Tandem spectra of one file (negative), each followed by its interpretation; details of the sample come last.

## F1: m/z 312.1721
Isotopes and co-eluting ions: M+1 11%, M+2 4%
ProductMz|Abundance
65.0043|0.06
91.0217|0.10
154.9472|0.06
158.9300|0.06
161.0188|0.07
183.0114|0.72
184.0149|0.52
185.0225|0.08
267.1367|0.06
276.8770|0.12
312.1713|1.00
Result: Likely formula C17H28O3S ([M-H]-, ion C17H27O3S-). Likely class: Benzene and substituted derivatives. What was isolated is the M+1 isotope of that ion. Estimated probability 0.93. Eluted at 14.3 min. Energy setting: 35.

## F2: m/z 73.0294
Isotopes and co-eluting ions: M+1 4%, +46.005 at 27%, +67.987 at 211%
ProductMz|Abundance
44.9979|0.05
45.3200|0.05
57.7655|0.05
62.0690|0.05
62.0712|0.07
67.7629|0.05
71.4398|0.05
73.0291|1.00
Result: Ion formula probably C3H5O2-. Eluted at 14.3 min. Energy setting: 35.

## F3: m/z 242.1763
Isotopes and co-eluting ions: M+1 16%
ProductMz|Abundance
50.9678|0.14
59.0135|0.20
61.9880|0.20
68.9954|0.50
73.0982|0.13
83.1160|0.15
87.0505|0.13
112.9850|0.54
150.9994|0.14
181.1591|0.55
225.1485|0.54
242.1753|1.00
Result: The ion is C13H24NO3-. A better scan would help confirm this. Eluted at 14.3 min. Energy setting: 35.

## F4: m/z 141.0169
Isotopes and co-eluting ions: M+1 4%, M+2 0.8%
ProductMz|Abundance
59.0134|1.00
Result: Reads as salt cluster ion (C4H6O4Na-). A better scan would help confirm this. Estimated probability 0.95. Eluted at 14.3 min. Energy setting: 35.

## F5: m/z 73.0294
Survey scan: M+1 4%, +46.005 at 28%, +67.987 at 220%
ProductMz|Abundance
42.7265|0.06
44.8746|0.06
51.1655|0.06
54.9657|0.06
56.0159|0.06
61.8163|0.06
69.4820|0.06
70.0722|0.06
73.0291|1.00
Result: Ion formula probably C3H5O2-. Eluted at 14.4 min. Energy setting: 35.

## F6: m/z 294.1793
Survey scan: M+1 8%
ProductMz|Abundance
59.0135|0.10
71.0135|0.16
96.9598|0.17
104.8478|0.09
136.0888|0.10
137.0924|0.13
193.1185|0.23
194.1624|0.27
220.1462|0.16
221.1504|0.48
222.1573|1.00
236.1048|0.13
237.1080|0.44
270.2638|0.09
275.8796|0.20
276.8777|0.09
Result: The ion is C17H25O4-. What was isolated is the M+1 isotope of that ion. Eluted at 14.4 min. Energy setting: 35.

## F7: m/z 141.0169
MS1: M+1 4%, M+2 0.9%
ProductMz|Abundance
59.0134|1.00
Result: Reads as salt cluster ion (C4H6O4Na-). A better scan would help confirm this. Estimated probability 0.95. Eluted at 14.4 min. Energy setting: 35.

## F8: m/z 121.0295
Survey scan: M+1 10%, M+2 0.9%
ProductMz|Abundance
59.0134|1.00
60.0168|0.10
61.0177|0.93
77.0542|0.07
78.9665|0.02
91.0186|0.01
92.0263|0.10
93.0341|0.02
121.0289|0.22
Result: Likely formula C7H6O2 ([M-H]-, ion C7H5O2-). Eluted at 14.4 min. Energy setting: 35.

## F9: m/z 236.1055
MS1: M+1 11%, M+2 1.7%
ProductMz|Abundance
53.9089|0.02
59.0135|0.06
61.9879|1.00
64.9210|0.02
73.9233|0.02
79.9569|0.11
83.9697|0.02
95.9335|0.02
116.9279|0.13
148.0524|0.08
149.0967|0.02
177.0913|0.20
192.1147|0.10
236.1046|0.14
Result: Precursor loses CO2 to 192.1147. Low-mass fragments fit 59.0135 C2H3O2-. Formula candidates: C9H19NO4P- 0.19. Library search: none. Eluted at 14.4 min. Energy setting: 35.

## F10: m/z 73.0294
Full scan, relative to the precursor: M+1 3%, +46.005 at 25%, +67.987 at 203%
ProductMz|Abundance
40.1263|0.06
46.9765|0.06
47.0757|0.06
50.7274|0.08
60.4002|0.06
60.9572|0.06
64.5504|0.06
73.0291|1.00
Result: Ion formula probably C3H5O2-. Eluted at 14.4 min. Energy setting: 35.

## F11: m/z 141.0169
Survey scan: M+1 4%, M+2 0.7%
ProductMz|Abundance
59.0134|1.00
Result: Reads as salt cluster ion (C4H6O4Na-). A better scan would help confirm this. Estimated probability 0.95. Eluted at 14.5 min. Energy setting: 35.

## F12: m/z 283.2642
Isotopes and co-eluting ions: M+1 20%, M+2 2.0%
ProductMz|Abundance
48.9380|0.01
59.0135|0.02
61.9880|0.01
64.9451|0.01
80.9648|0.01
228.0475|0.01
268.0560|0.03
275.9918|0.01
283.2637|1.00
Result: The ion is C18H35O2-. Eluted at 14.5 min. Energy setting: 35.

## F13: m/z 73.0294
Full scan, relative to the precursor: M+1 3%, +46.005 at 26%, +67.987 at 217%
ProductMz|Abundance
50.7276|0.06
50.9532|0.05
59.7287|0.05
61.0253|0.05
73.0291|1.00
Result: The ion is C3H5O2-. May be an in-source fragment. Eluted at 14.5 min. Energy setting: 35.

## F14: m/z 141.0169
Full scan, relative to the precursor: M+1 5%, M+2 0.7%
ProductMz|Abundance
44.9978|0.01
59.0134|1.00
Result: Reads as salt cluster ion (C4H6O4Na-). Estimated probability 0.97. Eluted at 14.6 min. Energy setting: 35.

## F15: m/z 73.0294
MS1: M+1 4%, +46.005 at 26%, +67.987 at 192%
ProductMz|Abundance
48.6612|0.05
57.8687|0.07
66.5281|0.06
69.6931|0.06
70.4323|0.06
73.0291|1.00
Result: The ion is C3H5O2-. May be an in-source fragment. Eluted at 14.6 min. Energy setting: 35.

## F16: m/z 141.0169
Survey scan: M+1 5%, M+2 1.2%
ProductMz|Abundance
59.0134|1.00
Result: Reads as salt cluster ion (C4H6O4Na-). A better scan would help confirm this. Estimated probability 0.95. Eluted at 14.7 min. Energy setting: 35.

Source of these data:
Sample origin: Homo sapiens
Instrument: Thermo Orbitrap Fusion Lumos Tribrid
Sample: material: bone marrow serum; treatment: CD19 CAR T cell therapy; method: HILIC negative; time: day 28 after CAR T infusion; clinical group: leukemia, long-term responder to CD19 CAR T therapy; sample source: Bone marrow serum
Project: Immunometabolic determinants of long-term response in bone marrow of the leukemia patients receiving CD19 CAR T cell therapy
